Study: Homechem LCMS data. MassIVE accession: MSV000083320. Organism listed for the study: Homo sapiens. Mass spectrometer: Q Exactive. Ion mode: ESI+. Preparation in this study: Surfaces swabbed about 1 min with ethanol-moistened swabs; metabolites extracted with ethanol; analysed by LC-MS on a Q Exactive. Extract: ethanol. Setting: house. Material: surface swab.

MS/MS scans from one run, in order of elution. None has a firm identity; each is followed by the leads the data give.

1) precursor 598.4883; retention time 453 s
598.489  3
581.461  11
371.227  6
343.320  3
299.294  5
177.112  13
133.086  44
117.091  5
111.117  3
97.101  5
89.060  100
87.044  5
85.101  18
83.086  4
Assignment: [M+NH4]+ of C31H64O9; a weak lead is CCCCCCCCCCCCCCCOCCOCCOCCOCCOCCOCCOCCOCCO or something close to it. Class: Organooxygen compounds. Estimated probability 0.68.
Candidates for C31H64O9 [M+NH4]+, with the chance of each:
- CCCCCCCCCCCCCCCOCCOCCOCCOCCOCCOCCOCCOCCO: 68%
- something else: 32%
Annotated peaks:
- m/z 83.086 C6H11+
- m/z 85.101 C6H13+
- m/z 87.044 C4H7O2+
- m/z 97.101 C7H13+
- m/z 117.091 C6H13O2+
- m/z 299.294 C19H39O2+
- m/z 371.227 C16H35O9+
- m/z 581.461 C31H65O9+ (NH3 lost)
- m/z 598.489 precursor

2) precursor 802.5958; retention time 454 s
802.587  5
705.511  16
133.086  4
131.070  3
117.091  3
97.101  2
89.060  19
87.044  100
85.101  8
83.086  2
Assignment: Fragments with one fitting formula: 89.060 C4H9O2+, 87.044 C4H7O2+, 85.101 C6H13+.

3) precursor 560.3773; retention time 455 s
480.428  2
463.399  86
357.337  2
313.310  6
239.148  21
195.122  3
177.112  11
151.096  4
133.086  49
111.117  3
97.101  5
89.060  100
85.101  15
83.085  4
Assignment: Best ion formula, uncertain: C29H54NO9+. This spectrum alone may not be enough to confirm it. Estimated probability 0.57.
Candidates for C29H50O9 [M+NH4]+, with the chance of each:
- CCCCCCCCCc1ccc(OCCOCCOCCOCCOCCOCCOCC(=O)O)cc1: 14%
- CCC(C)CCC(CC)c1ccc(OCCOCCOCCOCCOCCOCCOCC(=O)O)cc1: 5%
- something else: 81%
Annotated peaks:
- m/z 85.101 C6H13+
- m/z 89.060 C4H9O2+
- m/z 97.101 C7H13+
- m/z 177.112 C8H17O4+
- m/z 239.148 C10H23O6+
- m/z 313.310 C20H41O2+

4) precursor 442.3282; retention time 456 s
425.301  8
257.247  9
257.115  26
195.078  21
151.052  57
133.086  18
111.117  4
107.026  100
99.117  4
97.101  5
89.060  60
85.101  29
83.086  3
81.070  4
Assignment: Tentative formulas, best first: C21H49NO6P+ 0.79. Assuming C21H49NO6P+: main product ions: 257.247 C16H33O2+, 257.115 C9H22O6P+, 195.078 C7H16O4P+, 151.052 C5H12O3P+, 97.101 C7H13+, 85.101 C6H13+.

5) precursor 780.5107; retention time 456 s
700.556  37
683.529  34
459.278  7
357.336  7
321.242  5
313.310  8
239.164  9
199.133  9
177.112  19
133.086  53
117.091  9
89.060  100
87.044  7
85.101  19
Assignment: C36H78NO14S+; most likely C36H74O14S as [M+NH4]+. No structure assigned. Estimated probability 0.71.
Candidates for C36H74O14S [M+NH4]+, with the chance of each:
- CCCCCCCCCCCCCCCCOCCOCCOCCOCCOCCOCCOCCOCCOCCOCCOS(=O)(=O)O: 49%
- something else: 51%
Annotated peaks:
- m/z 85.101 C6H13+
- m/z 87.044 C4H7O2+
- m/z 89.060 C4H9O2+
- m/z 117.091 C6H13O2+
- m/z 177.112 C8H17O4+
- m/z 199.133 C11H19O3+
- m/z 239.164 C14H23O3+
- m/z 313.310 C20H41O2+
- m/z 321.242 C20H33O3+
- m/z 357.336 C22H45O3+
- m/z 683.529 C36H75O11+ (H3NO3S lost)

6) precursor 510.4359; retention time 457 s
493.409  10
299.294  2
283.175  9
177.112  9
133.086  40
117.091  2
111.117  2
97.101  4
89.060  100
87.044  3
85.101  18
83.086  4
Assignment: [M+NH4]+ of C27H56O7; a weak lead is CCCCCCCCCCCCCCCOCCOCCOCCOCCOCCOCCO or something close to it. Class: Organooxygen compounds. Estimated probability 0.50.
Candidates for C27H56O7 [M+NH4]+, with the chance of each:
- CCCCCCCCCCCCCCCOCCOCCOCCOCCOCCOCCO: 50%
- something else: 50%
Annotated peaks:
- m/z 85.101 C6H13+
- m/z 283.175 C12H27O7+
- m/z 493.409 C27H57O7+ (NH3 lost)

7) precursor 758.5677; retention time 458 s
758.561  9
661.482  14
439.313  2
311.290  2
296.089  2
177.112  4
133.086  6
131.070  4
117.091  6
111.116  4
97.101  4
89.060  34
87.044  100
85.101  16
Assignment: Tentative formulas, best first: C42H81NO8P+ 0.87. If right, neutral C42H80NO8P, [M+H]+. Assuming C42H81NO8P+: fragment formulas: 117.091 C6H13O2+, 111.116 C8H15+, 87.044 C4H7O2+, 85.101 C6H13+.

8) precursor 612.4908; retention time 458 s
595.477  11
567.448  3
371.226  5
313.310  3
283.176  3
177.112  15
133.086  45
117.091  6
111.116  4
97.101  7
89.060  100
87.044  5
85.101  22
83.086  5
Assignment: Fragments with one fitting formula: 117.091 C6H13O2+, 97.101 C7H13+, 89.060 C4H9O2+, 87.044 C4H7O2+, 85.101 C6H13+.

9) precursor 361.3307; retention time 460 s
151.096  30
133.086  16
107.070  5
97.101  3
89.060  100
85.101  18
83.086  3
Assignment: Likely 2-[2-(2-pentadecoxyethoxy)ethoxy]ethanol, CCCCCCCCCCCCCCCOCCOCCOCCO or a close isomer (C21H44O4, [M+H]+). Class: Organooxygen compounds. Estimated probability 0.74.
Candidates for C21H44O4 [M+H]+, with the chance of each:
- 2-[2-(2-pentadecoxyethoxy)ethoxy]ethanol, CCCCCCCCCCCCCCCOCCOCCOCCO: 74%
- something else: 26%
Annotated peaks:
- m/z 85.101 C6H13+
- m/z 107.070 C4H11O3+
- m/z 151.096 C6H15O4+

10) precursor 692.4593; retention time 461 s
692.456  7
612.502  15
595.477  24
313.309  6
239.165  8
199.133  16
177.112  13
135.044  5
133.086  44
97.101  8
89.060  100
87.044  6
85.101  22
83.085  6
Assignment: Mass differences fit SO3 to 612.502. Fragments with one fitting formula: 97.101 C7H13+, 89.060 C4H9O2+, 87.044 C4H7O2+, 85.101 C6H13+, 83.085 C6H11+.

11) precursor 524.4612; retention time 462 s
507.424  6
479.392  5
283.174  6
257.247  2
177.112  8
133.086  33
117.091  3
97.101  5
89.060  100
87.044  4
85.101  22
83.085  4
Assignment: Fragments with one fitting formula: 97.101 C7H13+, 89.060 C4H9O2+, 85.101 C6H13+.

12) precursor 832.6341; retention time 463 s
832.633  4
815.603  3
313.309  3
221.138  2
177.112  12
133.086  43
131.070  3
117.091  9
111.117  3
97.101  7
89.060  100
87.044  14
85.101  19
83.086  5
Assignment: [M+NH4]+ of C42H86O14; a weak lead is CCCCCCCCCCCCCCCCOCCOCCOCCOCCOCCOCCOCCOCCOCCOCCOCCOCCOCCO or something close to it. Class: Organooxygen compounds. Estimated probability 0.52.
Annotated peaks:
- m/z 83.086 C6H11+
- m/z 85.101 C6H13+
- m/z 87.044 C4H7O2+
- m/z 89.060 C4H9O2+
- m/z 97.101 C7H13+
- m/z 117.091 C6H13O2+
- m/z 177.112 C8H17O4+
- m/z 832.633 precursor

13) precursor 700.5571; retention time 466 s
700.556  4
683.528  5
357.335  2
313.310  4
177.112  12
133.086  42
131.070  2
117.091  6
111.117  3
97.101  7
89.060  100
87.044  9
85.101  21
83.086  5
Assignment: [M+NH4]+ of C36H74O11; a weak lead is CCCCCCCCCCCCCCCCOCCOCCOCCOCCOCCOCCOCCOCCOCCOCCO or something close to it. Class: Organooxygen compounds. Estimated probability 0.51.
Candidates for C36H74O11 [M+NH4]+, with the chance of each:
- CCCCCCCCCCCCCCCCOCCOCCOCCOCCOCCOCCOCCOCCOCCOCCO: 51%
- something else: 49%
Annotated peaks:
- m/z 83.086 C6H11+
- m/z 85.101 C6H13+
- m/z 87.044 C4H7O2+
- m/z 89.060 C4H9O2+
- m/z 97.101 C7H13+
- m/z 117.091 C6H13O2+
- m/z 177.112 C8H17O4+
- m/z 683.528 C36H75O11+ (NH3 lost)
- m/z 700.556 precursor

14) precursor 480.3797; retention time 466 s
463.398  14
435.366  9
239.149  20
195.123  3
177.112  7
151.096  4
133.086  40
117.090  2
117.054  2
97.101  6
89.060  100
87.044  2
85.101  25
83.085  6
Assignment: Fragments with one fitting formula: 97.101 C7H13+, 89.060 C4H9O2+, 85.101 C6H13+, 83.085 C6H11+. Tentative formulas, best first: C25H55NO5P+ 0.08.

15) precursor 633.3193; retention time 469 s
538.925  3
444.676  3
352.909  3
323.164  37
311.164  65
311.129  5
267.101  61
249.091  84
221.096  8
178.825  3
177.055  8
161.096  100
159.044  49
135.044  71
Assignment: Tentative formulas, best first: C41H45O6+ 0.45.

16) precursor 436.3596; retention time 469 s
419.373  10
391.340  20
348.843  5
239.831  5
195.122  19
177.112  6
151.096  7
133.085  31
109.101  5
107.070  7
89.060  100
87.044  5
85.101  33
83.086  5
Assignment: Fragments with one fitting formula: 151.096 C6H15O4+, 107.070 C4H11O3+, 89.060 C4H9O2+, 87.044 C4H7O2+, 85.101 C6H13+, 83.086 C6H11+.

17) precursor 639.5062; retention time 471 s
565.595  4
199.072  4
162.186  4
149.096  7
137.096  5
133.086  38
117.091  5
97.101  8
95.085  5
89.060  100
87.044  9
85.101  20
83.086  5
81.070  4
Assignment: [M+H]+ of C34H70O10; a weak lead is CCCCCCCCCCCCCCCCOCCOCCOCCOCCOCCOCCOCCOCCOCCO or something close to it. Class: Organooxygen compounds. Estimated probability 0.50.
Candidates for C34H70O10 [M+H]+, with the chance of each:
- CCCCCCCCCCCCCCCCOCCOCCOCCOCCOCCOCCOCCOCCOCCO: 50%
- something else: 50%
Annotated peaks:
- m/z 81.070 C6H9+
- m/z 83.086 C6H11+
- m/z 85.101 C6H13+
- m/z 87.044 C4H7O2+
- m/z 95.085 C7H11+
- m/z 97.101 C7H13+
- m/z 117.091 C6H13O2+
- m/z 137.096 C9H13O+
- m/z 149.096 C10H13O+

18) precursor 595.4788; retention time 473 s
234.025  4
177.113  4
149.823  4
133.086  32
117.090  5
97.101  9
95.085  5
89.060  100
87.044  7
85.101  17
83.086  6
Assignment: Best ion formula, uncertain: C32H67O9+. Estimated probability 0.73.
Annotated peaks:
- m/z 83.086 C6H11+
- m/z 85.101 C6H13+
- m/z 87.044 C4H7O2+
- m/z 95.085 C7H11+
- m/z 97.101 C7H13+
- m/z 117.090 C6H13O2+

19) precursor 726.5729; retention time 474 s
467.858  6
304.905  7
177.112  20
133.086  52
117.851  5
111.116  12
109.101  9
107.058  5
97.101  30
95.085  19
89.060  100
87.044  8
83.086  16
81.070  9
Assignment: [M+NH4]+ of C38H76O11; a weak lead is CCCCCCCCC=CCCCCCCCCOCCOCCOCCOCCOCCOCCOCCOCCOCCOCCO or something close to it. Estimated probability 0.59.
Candidates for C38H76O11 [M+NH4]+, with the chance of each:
- CCCCCCCCC=CCCCCCCCCOCCOCCOCCOCCOCCOCCOCCOCCOCCOCCO: 59%
- something else: 41%
Annotated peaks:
- m/z 81.070 C6H9+
- m/z 83.086 C6H11+
- m/z 87.044 C4H7O2+
- m/z 95.085 C7H11+
- m/z 97.101 C7H13+
- m/z 109.101 C8H13+
- m/z 111.116 C8H15+

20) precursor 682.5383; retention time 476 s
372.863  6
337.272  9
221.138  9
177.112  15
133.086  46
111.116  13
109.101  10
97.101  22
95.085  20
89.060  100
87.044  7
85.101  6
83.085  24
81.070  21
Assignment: Fragments with one fitting formula: 111.116 C8H15+, 109.101 C8H13+, 97.101 C7H13+, 95.085 C7H11+, 89.060 C4H9O2+, 87.044 C4H7O2+, 85.101 C6H13+, 83.085 C6H11+, 81.070 C6H9+.

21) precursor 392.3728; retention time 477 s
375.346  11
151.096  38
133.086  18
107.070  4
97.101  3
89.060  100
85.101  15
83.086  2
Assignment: Likely 2-[2-(2-hexadecoxyethoxy)ethoxy]ethanol, CCCCCCCCCCCCCCCCOCCOCCOCCO or a close isomer (C22H46O4, [M+NH4]+). Class: Organooxygen compounds. Estimated probability 0.71.
Candidates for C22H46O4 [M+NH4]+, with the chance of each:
- 2-[2-(2-hexadecoxyethoxy)ethoxy]ethanol, CCCCCCCCCCCCCCCCOCCOCCOCCO: 71%
- something else: 29%
Annotated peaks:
- m/z 85.101 C6H13+
- m/z 151.096 C6H15O4+
- m/z 375.346 C22H47O4+ (NH3 lost)

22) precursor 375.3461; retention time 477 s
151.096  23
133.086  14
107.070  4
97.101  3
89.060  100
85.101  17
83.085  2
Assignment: Likely 2-[2-(2-hexadecoxyethoxy)ethoxy]ethanol, CCCCCCCCCCCCCCCCOCCOCCOCCO or a close isomer (C22H46O4, [M+H]+). Class: Organooxygen compounds. Estimated probability 0.71.
Candidates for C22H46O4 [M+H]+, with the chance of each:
- 2-[2-(2-hexadecoxyethoxy)ethoxy]ethanol, CCCCCCCCCCCCCCCCOCCOCCOCCO: 71%
- something else: 29%
Annotated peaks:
- m/z 85.101 C6H13+
- m/z 151.096 C6H15O4+

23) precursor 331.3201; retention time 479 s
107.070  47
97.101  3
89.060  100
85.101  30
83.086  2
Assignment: C20H43O3+; most likely C20H42O3 as [M+H]+. No structure assigned. Estimated probability 0.99.
Candidates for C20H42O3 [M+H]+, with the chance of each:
- 2-(2-hexadecoxyethoxy)ethanol, CCCCCCCCCCCCCCCCOCCOCCO: 30%
- 1-O-hexadecyl-2-O-methyl-glycerol, CCCCCCCCCCCCCCCCOCC(CO)OC: 6%
- something else: 64%
Annotated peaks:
- m/z 85.101 C6H13+
- m/z 107.070 C4H11O3+

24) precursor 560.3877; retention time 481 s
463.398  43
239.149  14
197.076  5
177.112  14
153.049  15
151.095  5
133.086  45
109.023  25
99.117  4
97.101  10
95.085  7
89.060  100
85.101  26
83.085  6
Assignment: Fragments with one fitting formula: 97.101 C7H13+, 95.085 C7H11+, 89.060 C4H9O2+, 85.101 C6H13+, 83.085 C6H11+.

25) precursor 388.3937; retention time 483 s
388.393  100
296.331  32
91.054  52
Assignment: [M]+ of C27H50N; a weak lead is N-Benzyldimethylstearyl ammonium, CCCCCCCCCCCCCCCCCC[N+](C)(C)Cc1ccccc1 or something close to it. Class: Benzene and substituted derivatives. Estimated probability 0.66.
Candidates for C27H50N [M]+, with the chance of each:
- N-Benzyldimethylstearyl ammonium, CCCCCCCCCCCCCCCCCC[N+](C)(C)Cc1ccccc1: 66%
- something else: 34%
Annotated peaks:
- m/z 91.054 C7H7+
- m/z 296.331 C20H42N+ (C7H8 lost)
- m/z 388.393 precursor

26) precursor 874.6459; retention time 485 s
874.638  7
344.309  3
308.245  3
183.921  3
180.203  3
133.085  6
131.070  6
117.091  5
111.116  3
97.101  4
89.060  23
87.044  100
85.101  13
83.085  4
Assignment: C44H92NO15+; most likely C44H88O15 as [M+NH4]+. No structure assigned. A better scan would help confirm this. Estimated probability 0.77.
Candidates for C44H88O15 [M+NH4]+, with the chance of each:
- CCCCCCCCCCCCCCCCCC(=O)OCCOCCOCCOCCOCCOCCOCCOCCOCCOCCOCCOCCOCCO (in silico): 16%
- something else: 84%
Annotated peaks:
- m/z 85.101 C6H13+
- m/z 87.044 C4H7O2+
- m/z 89.060 C4H9O2+
- m/z 117.091 C6H13O2+
- m/z 131.070 C6H11O3+
- m/z 874.638 precursor

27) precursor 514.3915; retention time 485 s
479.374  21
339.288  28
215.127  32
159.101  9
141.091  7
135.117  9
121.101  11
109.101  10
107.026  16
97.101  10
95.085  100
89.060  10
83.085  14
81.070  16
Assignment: Best ion formula, uncertain: C29H56NO4S+. Estimated probability 0.60.
Annotated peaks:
- m/z 81.070 C6H9+
- m/z 83.085 C6H11+
- m/z 95.085 C7H11+
- m/z 97.101 C7H13+
- m/z 109.101 C8H13+
- m/z 121.101 C9H13+
- m/z 135.117 C10H15+
- m/z 141.091 C8H13O2+
- m/z 159.101 C8H15O3+
- m/z 215.127 C11H19O4+
- m/z 339.288 C21H39O3+

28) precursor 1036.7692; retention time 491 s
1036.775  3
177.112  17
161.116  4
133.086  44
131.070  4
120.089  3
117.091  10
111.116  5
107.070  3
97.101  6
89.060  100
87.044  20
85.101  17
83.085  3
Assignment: C52H110NO18+; most likely C52H106O18 as [M+NH4]+. No structure assigned. Estimated probability 0.84.
Candidates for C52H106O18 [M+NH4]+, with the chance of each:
- CCCCCCCCCCCCCCCCCCOCCOCCOCCOCCOCCOCCOCCOCCOCCOCCOCCOCCOCCOCCOCCOCCOCCO: 48%
- something else: 52%
Annotated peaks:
- m/z 85.101 C6H13+
- m/z 87.044 C4H7O2+
- m/z 89.060 C4H9O2+
- m/z 97.101 C7H13+
- m/z 111.116 C8H15+
- m/z 117.091 C6H13O2+
- m/z 131.070 C6H11O3+
- m/z 177.112 C8H17O4+
- m/z 1036.775 precursor

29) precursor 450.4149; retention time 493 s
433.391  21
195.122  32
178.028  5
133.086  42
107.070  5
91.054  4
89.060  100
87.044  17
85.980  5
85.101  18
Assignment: C25H56NO5+; most likely C25H52O5 as [M+NH4]+. No structure assigned. Class: Organooxygen compounds. A better scan would help confirm this. Estimated probability 0.81.
Annotated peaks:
- m/z 85.101 C6H13+
- m/z 87.044 C4H7O2+
- m/z 91.054 C7H7+
- m/z 107.070 C4H11O3+
- m/z 195.122 C8H19O5+
